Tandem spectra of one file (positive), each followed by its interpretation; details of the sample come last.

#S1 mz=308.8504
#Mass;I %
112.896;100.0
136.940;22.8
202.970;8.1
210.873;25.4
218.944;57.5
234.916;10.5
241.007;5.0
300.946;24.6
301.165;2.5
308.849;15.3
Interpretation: Reads as inorganic or metal-containing ion. Confidence 0.80. Observed at 26 s.

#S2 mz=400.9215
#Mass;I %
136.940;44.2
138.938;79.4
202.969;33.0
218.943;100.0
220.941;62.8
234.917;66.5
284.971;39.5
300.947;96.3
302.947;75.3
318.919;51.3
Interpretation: Reads as inorganic or metal-containing ion. Confidence 0.80. Observed at 26 s.

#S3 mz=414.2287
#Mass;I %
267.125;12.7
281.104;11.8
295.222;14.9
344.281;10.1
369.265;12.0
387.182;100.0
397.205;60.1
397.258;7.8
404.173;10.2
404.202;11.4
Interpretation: Ion formula probably C24H32NO5+. This ion alone may not settle the call. Observed at 36 s.

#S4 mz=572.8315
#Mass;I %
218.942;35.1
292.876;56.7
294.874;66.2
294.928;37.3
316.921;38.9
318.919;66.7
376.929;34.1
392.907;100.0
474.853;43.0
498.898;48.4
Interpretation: Reads as inorganic or metal-containing ion. Confidence 0.80. Observed at 27 s.

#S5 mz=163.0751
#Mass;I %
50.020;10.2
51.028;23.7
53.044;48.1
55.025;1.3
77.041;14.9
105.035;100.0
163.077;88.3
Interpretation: The ion is C10H11O2+. This scan alone may not settle the call. Confidence 0.94. Observed at 33 s.
Ranked candidates for C10H10O2 [M+H]+: Allyl benzoate, C=CCOC(=O)c1ccccc1: 14%; 2-(oxiran-2-yl)-1-phenylethanone, O=C(CC1CO1)c1ccccc1: 5%; not listed: 81%
Peaks: m/z 163.077 C10H11O2+ precursor; m/z 105.035 C7H5O+ (loss of C3H6O)

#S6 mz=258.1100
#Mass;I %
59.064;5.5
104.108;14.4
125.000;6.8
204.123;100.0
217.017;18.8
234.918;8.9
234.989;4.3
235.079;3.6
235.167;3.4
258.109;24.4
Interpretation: Ion formula probably C8H21NO6P+. Some main peaks are unassigned, so the spectrum may be mixed. Observed at 22 s.

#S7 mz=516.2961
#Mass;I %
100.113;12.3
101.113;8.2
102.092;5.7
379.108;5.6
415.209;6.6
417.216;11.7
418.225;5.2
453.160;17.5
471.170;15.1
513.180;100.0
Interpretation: Low-mass fragments fit 102.092 C5H12NO+, 100.113 C6H14N+. Formula: undetermined. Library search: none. Observed at 39 s.

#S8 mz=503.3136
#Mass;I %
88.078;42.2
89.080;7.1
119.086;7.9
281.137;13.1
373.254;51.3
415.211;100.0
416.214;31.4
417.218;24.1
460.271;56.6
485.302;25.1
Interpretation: Mass differences fit H2O to 485.302. Tentative formulas, best first: C28H43N2O6+ (60% of fragment height). If right, neutral C28H42N2O6, [M+H]+. Under C28H43N2O6+: fragments: 485.302 C28H41N2O5+, 460.271 C26H38NO6+, 415.211 C24H31O6+, 373.254 C27H33O+, 281.137 C15H21O5+, 119.086 C9H11+. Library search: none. Observed at 37 s.

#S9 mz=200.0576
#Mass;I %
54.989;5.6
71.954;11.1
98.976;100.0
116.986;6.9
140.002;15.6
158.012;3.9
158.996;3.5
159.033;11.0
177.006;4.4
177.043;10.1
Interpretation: Reads as calcium adduct ion (CaC7H14NO3+). Confidence 0.58. Observed at 16 s.

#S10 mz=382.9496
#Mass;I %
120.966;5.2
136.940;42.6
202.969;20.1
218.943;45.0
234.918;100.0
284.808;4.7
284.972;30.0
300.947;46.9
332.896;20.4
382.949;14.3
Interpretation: Reads as inorganic or metal-containing ion. Confidence 0.80. Observed at 26 s.

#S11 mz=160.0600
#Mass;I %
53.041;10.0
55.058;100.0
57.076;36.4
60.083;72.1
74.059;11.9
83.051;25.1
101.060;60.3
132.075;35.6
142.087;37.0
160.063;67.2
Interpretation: Ion formula probably C6H10NO4+. This spectrum alone may not be enough to confirm it. Observed at 21 s.

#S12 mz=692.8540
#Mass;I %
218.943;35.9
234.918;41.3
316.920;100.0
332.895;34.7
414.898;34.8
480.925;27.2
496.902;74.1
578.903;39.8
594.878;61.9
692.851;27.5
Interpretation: Reads as inorganic or metal-containing ion. Confidence 0.80. Observed at 27 s.

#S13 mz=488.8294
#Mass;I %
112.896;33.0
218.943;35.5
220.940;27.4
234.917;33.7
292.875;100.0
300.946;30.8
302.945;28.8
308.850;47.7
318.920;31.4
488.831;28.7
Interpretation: Reads as inorganic or metal-containing ion. Confidence 0.80. Observed at 26 s.

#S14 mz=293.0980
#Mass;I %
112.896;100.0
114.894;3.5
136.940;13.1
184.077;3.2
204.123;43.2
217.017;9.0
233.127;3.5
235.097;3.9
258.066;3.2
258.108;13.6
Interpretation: Reads as inorganic or metal-containing ion. Confidence 0.80. Observed at 22 s.

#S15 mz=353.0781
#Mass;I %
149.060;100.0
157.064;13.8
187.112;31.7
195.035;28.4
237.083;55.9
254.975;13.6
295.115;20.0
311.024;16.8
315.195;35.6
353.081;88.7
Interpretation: Ion formula probably C18H18KO5+. This ion alone may not settle the call. Observed at 38 s.

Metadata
Species: Mus musculus
Time: 10.1 months of age
Material: plasma
Treatment: Mediterranean diet (maternal)
Method: QTOF positive mode
Dataset: Metabolomics Workbench ST000779 - GNPS - Lipidomics pilot project for mice exposure to bisphenol A and high fat diets
